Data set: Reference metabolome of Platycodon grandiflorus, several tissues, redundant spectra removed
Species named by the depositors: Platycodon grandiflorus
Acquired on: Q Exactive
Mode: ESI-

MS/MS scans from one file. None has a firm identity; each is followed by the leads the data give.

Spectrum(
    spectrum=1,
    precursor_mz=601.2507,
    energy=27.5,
    data={59.0139: (337, "C2H3O2-"), 71.0139: (214, "C3H3O2-"), 85.0296: (48, "C4H5O2-"), 87.0087: (43, "C3H3O3-"), 89.0245: (141, "C3H5O3-"), 96.9602: 999, 101.0246: (116, "C4H5O3-"), 113.0246: (80, "C5H5O3-"), 114.9344: 95, 119.0354: (71, "C4H7O4-"), 161.0461: (61, "C6H9O5-"), 179.0563: (155, "C6H11O6-"), 221.0664: (104, "C8H13O7-"), 515.2170: 47}
)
Best ion formula, uncertain: C28H41O14-.

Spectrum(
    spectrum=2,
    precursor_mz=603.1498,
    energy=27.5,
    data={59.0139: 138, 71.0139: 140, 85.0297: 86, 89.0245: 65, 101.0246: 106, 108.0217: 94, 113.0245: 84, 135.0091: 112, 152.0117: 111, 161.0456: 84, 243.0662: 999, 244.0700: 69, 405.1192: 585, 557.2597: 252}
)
Tentative formulas, best first: C32H27O12- 0.20. Fragments with one fitting formula: 113.0245 C5H5O3-, 101.0246 C4H5O3-, 89.0245 C3H5O3-, 85.0297 C4H5O2-, 71.0139 C3H3O2-, 59.0139 C2H3O2-.

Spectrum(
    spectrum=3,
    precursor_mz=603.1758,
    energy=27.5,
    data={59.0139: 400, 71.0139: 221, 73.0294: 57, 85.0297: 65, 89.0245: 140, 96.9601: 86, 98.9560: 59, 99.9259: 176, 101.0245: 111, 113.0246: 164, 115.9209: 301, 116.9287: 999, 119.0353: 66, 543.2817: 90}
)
Fragments with one fitting formula: 119.0353 C4H7O4-, 113.0246 C5H5O3-, 101.0245 C4H5O3-, 89.0245 C3H5O3-, 85.0297 C4H5O2-, 73.0294 C3H5O2-, 71.0139 C3H3O2-, 59.0139 C2H3O2-.

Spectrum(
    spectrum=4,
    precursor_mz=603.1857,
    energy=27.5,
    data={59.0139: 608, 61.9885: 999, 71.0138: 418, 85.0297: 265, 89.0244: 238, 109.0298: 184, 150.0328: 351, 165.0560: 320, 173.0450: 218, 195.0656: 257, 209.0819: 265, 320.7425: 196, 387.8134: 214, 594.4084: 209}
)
Fragments with one fitting formula: 109.0298 C6H5O2-, 89.0244 C3H5O3-, 85.0297 C4H5O2-, 71.0138 C3H3O2-, 59.0139 C2H3O2-.

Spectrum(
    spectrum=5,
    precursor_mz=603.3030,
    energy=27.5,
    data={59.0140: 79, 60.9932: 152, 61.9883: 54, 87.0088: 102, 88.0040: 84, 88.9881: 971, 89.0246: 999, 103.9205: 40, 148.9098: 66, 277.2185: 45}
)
Fragments with one fitting formula: 89.0246 C3H5O3-, 87.0088 C3H3O3-, 59.0140 C2H3O2-.

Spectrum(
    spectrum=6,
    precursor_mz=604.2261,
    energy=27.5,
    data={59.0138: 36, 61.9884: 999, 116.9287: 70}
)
Tentative formulas, best first: C37H35NO5P- 0.63; C26H38NO15- 0.37.

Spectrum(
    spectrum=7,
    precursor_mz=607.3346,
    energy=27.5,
    data={59.0139: (999, "C2H3O2-"), 69.0023: 148, 71.0139: (309, "C3H3O2-"), 73.0296: (84, "C3H5O2-"), 85.0297: (153, "C4H5O2-"), 88.9882: (132, "C2HO4-"), 89.0246: (125, "C3H5O3-"), 101.0245: (230, "C4H5O3-"), 113.0246: (236, "C5H5O3-"), 161.0457: (88, "C6H9O5-"), 269.0448: 86, 489.2710: (201, "C24H41O10-"), 503.3232: (489, "C26H47O9-"), 521.3340: (141, "C26H49O10-")}
)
Likely formula C29H52O13 ([M-H]-, ion C29H51O13-).

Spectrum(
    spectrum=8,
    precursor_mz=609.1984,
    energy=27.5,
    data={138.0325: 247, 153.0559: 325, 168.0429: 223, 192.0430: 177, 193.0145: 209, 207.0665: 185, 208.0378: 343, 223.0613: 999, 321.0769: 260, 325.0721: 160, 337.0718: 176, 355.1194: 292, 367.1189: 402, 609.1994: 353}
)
Tentative formulas, best first: C32H33O12- 0.86. If right, neutral C32H34O12, [M-H]-. Assuming C32H33O12-: fragments: 367.1189 C21H19O6-, 355.1194 C20H19O6-, 337.0718 C19H13O6-, 325.0721 C18H13O6-, 321.0769 C19H13O5-, 223.0613 C11H11O5-, 207.0665 C11H11O4-, 193.0145 C9H5O5-, 153.0559 C8H9O3-.

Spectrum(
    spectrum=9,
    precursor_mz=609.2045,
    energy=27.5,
    data={59.0139: (785, "C2H3O2-"), 71.0140: (247, "C3H3O2-"), 83.0140: (148, "C4H3O2-"), 87.0088: (159, "C3H3O3-"), 101.0245: (170, "C4H5O3-"), 151.0039: 137, 154.9988: 591, 225.1136: (255, "C12H17O4-"), 237.0558: (111, "C15H9O3-"), 285.0407: (580, "C15H9O6-"), 285.1344: (536, "C14H21O6-"), 375.0879: 431, 403.1615: (999, "C18H27O10-"), 537.1417: 582}
)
Best ion formula, uncertain: C25H37O17-.

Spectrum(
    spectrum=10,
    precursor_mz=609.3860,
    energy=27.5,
    data={59.0139: (999, "C2H3O2-"), 61.9884: 79, 71.0139: (121, "C3H3O2-"), 73.0294: (46, "C3H5O2-"), 85.0296: (64, "C4H5O2-"), 101.0245: (72, "C4H5O3-"), 113.0247: (71, "C5H5O3-"), 149.0460: (53, "C5H9O5-"), 284.0334: 51, 285.0410: 154, 447.0954: 70, 489.3443: (320, "C26H49O8-"), 490.3474: 43, 507.3574: 83}
)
Best ion formula, uncertain: C30H57O12-.

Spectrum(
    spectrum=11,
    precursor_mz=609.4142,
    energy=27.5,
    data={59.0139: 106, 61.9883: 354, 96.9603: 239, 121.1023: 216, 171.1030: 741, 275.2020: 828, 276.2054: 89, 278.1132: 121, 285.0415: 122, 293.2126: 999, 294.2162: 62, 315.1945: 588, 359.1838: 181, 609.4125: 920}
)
Fragments with one fitting formula: 171.1030 C9H15O3-, 121.1023 C9H13-, 59.0139 C2H3O2-.

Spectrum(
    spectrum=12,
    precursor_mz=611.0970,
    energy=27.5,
    data={70.0855: 394, 78.9591: (999, "O3P-"), 96.9604: (681, "HO4S-"), 152.9965: 535}
)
Best ion formula, uncertain: C30H28O8PS2-.

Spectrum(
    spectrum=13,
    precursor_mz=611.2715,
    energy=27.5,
    data={59.0139: (999, "C2H3O2-"), 69.0982: 298, 71.0139: (524, "C3H3O2-"), 73.0296: (255, "C3H5O2-"), 85.0296: (167, "C4H5O2-"), 89.0246: (221, "C3H5O3-"), 101.0245: (458, "C4H5O3-"), 113.0248: (265, "C5H5O3-"), 165.0195: (287, "C8H5O4-"), 180.0429: (172, "C9H8O4-•"), 195.0665: (190, "C10H11O4-"), 225.0769: (136, "C11H13O5-"), 367.1185: 143, 407.2072: (213, "C22H31O7-")}
)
Likely formula C30H44O13 ([M-H]-, ion C30H43O13-).

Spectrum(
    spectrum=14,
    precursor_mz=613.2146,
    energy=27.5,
    data={59.0139: (243, "C2H3O2-"), 60.9930: (117, "CHO3-"), 61.9884: 599, 71.0138: (103, "C3H3O2-"), 85.0294: (45, "C4H5O2-"), 88.9882: (999, "C2HO4-"), 89.0245: (99, "C3H5O3-"), 96.9603: 47, 101.0244: (64, "C4H5O3-"), 120.9968: 52, 165.0556: (95, "C9H9O3-"), 191.0571: (52, "C7H11O6-"), 195.0668: (78, "C10H11O4-"), 405.1526: 61}
)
Best ion formula, uncertain: C28H37O15-.

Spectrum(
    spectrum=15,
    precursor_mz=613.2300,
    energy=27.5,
    data={93.0347: (45, "C6H5O-"), 121.0299: (57, "C7H5O2-"), 122.0374: (123, "C7H6O2-•"), 149.0247: (206, "C8H5O3-"), 150.0326: (866, "C8H6O3-•"), 165.0195: (61, "C8H5O4-"), 165.0560: (999, "C9H9O3-"), 166.0274: (117, "C8H6O4-•"), 166.0593: 39, 180.0432: 84, 181.0508: (122, "C9H9O4-"), 195.0665: (649, "C10H11O4-"), 387.1466: (85, "C21H23O7-"), 417.1564: (128, "C22H25O8-")}
)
[M-H]- of C32H38O12; a weak lead is buddlenol C, COc1cc(C(O)C(CO)Oc2c(OC)cc(C3OCC4C(c5cc(OC)c(O)c(OC)c5)OCC34)cc2OC)ccc1O or something close to it. Likely class: Furanoid lignans.
Structure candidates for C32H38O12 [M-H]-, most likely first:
buddlenol C, COc1cc(C(O)C(CO)Oc2c(OC)cc(C3OCC4C(c5cc(OC)c(O)c(OC)c5)OCC34)cc2OC)ccc1O 0.38
COc1cc(OC(CO)C(O)c2cc(OC)c(O)c(OC)c2)ccc1C1OCC2C(c3cc(OC)c(O)c(OC)c3)OCC12 0.03
none of these 0.59

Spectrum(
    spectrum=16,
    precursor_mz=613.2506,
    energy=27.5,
    data={59.0139: (222, "C2H3O2-"), 61.9884: 322, 88.9881: (130, "C2HO4-"), 149.0246: (415, "C8H5O3-"), 164.0481: (679, "C9H8O3-•"), 165.0558: (80, "C9H9O3-"), 179.0716: (999, "C10H11O3-"), 181.0871: (80, "C10H13O3-"), 223.0979: (111, "C12H15O4-"), 227.0927: (191, "C11H15O5-"), 241.1080: (80, "C12H17O5-"), 269.0456: (201, "C15H9O5-"), 385.1509: (127, "C18H25O9-"), 613.2511: (312, "C29H41O14- precursor")}
)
Best ion formula, uncertain: C29H41O14-.

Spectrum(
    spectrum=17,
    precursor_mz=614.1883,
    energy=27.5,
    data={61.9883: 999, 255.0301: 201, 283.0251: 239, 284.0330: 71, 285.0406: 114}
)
Tentative formulas, best first: C30H32NO13- 0.86.

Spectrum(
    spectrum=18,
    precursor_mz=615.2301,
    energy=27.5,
    data={59.0138: (374, "C2H3O2-"), 61.9884: 176, 71.0139: (263, "C3H3O2-"), 73.0295: (208, "C3H5O2-"), 96.9602: 153, 99.9259: 345, 101.0246: (211, "C4H5O3-"), 113.9960: (430, "C4H2O4-•"), 115.0039: (184, "C4H3O4-"), 115.9209: 523, 116.9287: 726, 156.0067: (506, "C6H4O5-•"), 174.0170: (999, "C6H6O6-•"), 269.0455: (237, "C15H9O5-")}
)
Best ion formula, uncertain: C28H39O15-.

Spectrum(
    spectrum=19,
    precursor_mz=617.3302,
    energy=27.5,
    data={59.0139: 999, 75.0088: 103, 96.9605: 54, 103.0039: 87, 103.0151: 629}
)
Tentative formulas, best first: C29H49N2O12- 0.33. Fragments with one fitting formula: 103.0039 C3H3O4-, 75.0088 C2H3O3-, 59.0139 C2H3O2-.

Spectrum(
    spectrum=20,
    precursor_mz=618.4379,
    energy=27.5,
    data={52.0270: 213, 59.0137: (330, "C2H3O2-"), 61.9882: 999, 70.9627: 211, 103.0150: 313, 476.2712: 231}
)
Best ion formula, uncertain: C36H60NO7-.

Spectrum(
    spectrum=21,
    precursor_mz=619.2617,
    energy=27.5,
    data={59.0139: (999, "C2H3O2-"), 69.0563: 133, 71.0139: (579, "C3H3O2-"), 73.0296: (132, "C3H5O2-"), 85.0296: (176, "C4H5O2-"), 89.0246: (434, "C3H5O3-"), 101.0245: (305, "C4H5O3-"), 113.0247: (313, "C5H5O3-"), 119.0352: (181, "C4H7O4-"), 149.0608: (89, "C9H9O2-"), 161.0458: (167, "C6H9O5-"), 179.0567: (194, "C6H11O6-"), 515.2500: (194, "C25H39O11-"), 533.2582: 105}
)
Likely formula C28H44O15 ([M-H]-, ion C28H43O15-).

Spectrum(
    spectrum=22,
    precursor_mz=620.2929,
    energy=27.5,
    data={59.0148: (464, "C2H3O2-"), 71.0150: (327, "C3H3O2-"), 75.0100: 109, 83.0517: 152, 85.0309: 106, 89.0260: 255, 101.0261: 247, 113.0263: 137, 135.0319: (292, "C7H5NO2-•"), 139.0767: (302, "C8H11O2-"), 181.1237: (139, "C11H17O2-"), 502.2664: (999, "C24H40NO10-"), 503.2689: 131, 620.2906: (612, "C28H46NO14- precursor")}
)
Best ion formula, uncertain: C28H46NO14-.

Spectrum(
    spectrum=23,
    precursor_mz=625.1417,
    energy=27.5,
    data={120.0127: 42, 151.0038: 79, 227.0349: 35, 243.0304: (40, "C13H7O5-"), 271.0251: 538, 272.0293: 35, 299.0201: 999, 300.0260: 164, 301.0356: (458, "C15H9O7-"), 302.0400: 37, 462.0806: (229, "C21H18O12-•"), 463.0887: (360, "C21H19O12-"), 464.0905: 44, 625.1419: (759, "C27H29O17- precursor")}
)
[M-H]- of C27H30O17; a weak lead is q-Gal-glu, O=c1c(OC2OC(CO)C(O)C(O)C2O)c(-c2ccc(O)c(O)c2)oc2cc(OC3OC(CO)C(O)C(O)C3O)cc(O)c12 or something close to it. Likely class: Flavonoids.
Structure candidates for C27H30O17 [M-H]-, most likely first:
q-Gal-glu, O=c1c(OC2OC(CO)C(O)C(O)C2O)c(-c2ccc(O)c(O)c2)oc2cc(OC3OC(CO)C(O)C(O)C3O)cc(O)c12 0.65
COC1OC(Oc2cc(O)c3c(=O)c(OC4OC(CO)C(O)C(O)C4O)c(-c4ccc(O)c(O)c4)oc3c2)C(O)C(O)C1O 0.04
none of these 0.31

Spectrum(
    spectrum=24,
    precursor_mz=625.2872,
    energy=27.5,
    data={59.0139: (125, "C2H3O2-"), 69.0463: 85, 71.0139: (90, "C3H3O2-"), 75.0088: (162, "C2H3O3-"), 85.0295: (85, "C4H5O2-"), 108.0218: (619, "C6H4O2-•"), 109.0298: (300, "C6H5O2-"), 152.0117: (607, "C7H4O4-•"), 153.0199: (164, "C7H5O4-"), 165.0405: (294, "C5H9O6-"), 284.0317: 87, 285.0405: (225, "C15H9O6-"), 433.0931: 144, 625.2867: (999, "C31H45O13- precursor")}
)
Best ion formula, uncertain: C31H45O13-.

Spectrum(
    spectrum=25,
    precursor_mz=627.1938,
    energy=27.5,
    data={59.0138: (354, "C2H3O2-"), 91.0190: 275, 109.0296: (280, "C6H5O2-"), 120.0127: 134, 125.0241: (66, "C6H5O3-"), 135.0090: 999, 153.0195: (978, "C7H5O4-"), 165.0190: (63, "C8H5O4-"), 195.0662: (48, "C10H11O4-"), 243.0665: (93, "C14H11O4-"), 297.0616: (577, "C13H13O8-"), 303.0509: (47, "C15H11O7-"), 405.1193: (610, "C20H21O9-"), 406.1201: 59}
)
[M+CH3COO]- of C26H32O14; a weak lead is O=C(OCc1ccccc1)c1c(OC2OC(CO)C(O)C(O)C2O)cccc1OC1OC(CO)C(O)C(O)C1O or something close to it. Likely class: Organooxygen compounds.
Structure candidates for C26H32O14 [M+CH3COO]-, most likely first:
O=C(OCc1ccccc1)c1c(OC2OC(CO)C(O)C(O)C2O)cccc1OC1OC(CO)C(O)C(O)C1O 0.38
none of these 0.62

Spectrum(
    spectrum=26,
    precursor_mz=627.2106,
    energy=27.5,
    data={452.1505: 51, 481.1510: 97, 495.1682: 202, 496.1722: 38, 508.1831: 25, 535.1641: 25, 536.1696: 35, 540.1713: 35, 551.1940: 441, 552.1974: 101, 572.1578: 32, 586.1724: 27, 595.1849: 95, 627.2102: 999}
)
Mass differences fit CH4O to 595.1849, C5H8O4 to 495.1682.

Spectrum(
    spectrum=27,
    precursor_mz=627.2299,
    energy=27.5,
    data={59.0139: (685, "C2H3O2-"), 122.0376: 56, 149.0245: (223, "C8H5O3-"), 150.0324: (571, "C8H6O3-•"), 161.0247: (56, "C9H5O3-"), 164.0483: 76, 165.0559: (691, "C9H9O3-"), 179.0348: (102, "C9H7O4-"), 194.0587: (131, "C10H10O4-•"), 195.0664: (999, "C10H11O4-"), 209.0821: (396, "C11H13O4-"), 342.1106: 56, 357.1346: (474, "C20H21O6-"), 405.1563: (238, "C21H25O8-")}
)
[M+CH3COO]- of C27H36O13; a weak lead is Citrusin B, COc1cc(C(O)C(CO)Oc2c(OC)cc(C=CCO)cc2OC)ccc1OC1OC(CO)C(O)C(O)C1O or something close to it. Likely class: Lignan glycosides.
Structure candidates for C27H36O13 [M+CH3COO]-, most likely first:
Citrusin B, COc1cc(C(O)C(CO)Oc2c(OC)cc(C=CCO)cc2OC)ccc1OC1OC(CO)C(O)C(O)C1O 0.38
none of these 0.62

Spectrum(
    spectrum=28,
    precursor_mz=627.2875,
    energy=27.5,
    data={59.0139: (784, "C2H3O2-"), 71.0139: (540, "C3H3O2-"), 85.0296: (260, "C4H5O2-"), 87.0089: (237, "C3H3O3-"), 89.0245: (556, "C3H5O3-"), 101.0246: (350, "C4H5O3-"), 113.0246: (519, "C5H5O3-"), 119.0354: (207, "C4H7O4-"), 165.0194: (530, "C8H5O4-"), 179.0562: (284, "C6H11O6-"), 180.0431: (292, "C9H8O4-•"), 195.0664: (426, "C10H11O4-"), 491.1562: 279, 567.2665: (999, "C25H43O14-")}
)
Likely formula C25H44O14 ([M+CH3COO]-, ion C27H47O16-).

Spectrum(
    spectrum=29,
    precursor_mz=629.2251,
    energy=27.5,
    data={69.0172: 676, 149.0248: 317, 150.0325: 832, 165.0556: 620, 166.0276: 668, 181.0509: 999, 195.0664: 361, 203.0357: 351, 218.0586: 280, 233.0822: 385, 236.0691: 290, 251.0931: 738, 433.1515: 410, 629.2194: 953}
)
Tentative formulas, best first: C32H37O13- 0.75. If right, neutral C32H38O13, [M-H]-. Assuming C32H37O13-: assigned ions: 433.1515 C22H25O9-, 251.0931 C13H15O5-, 233.0822 C13H13O4-, 203.0357 C11H7O4-, 195.0664 C10H11O4-, 181.0509 C9H9O4-, 165.0556 C9H9O3-, 149.0248 C8H5O3-.
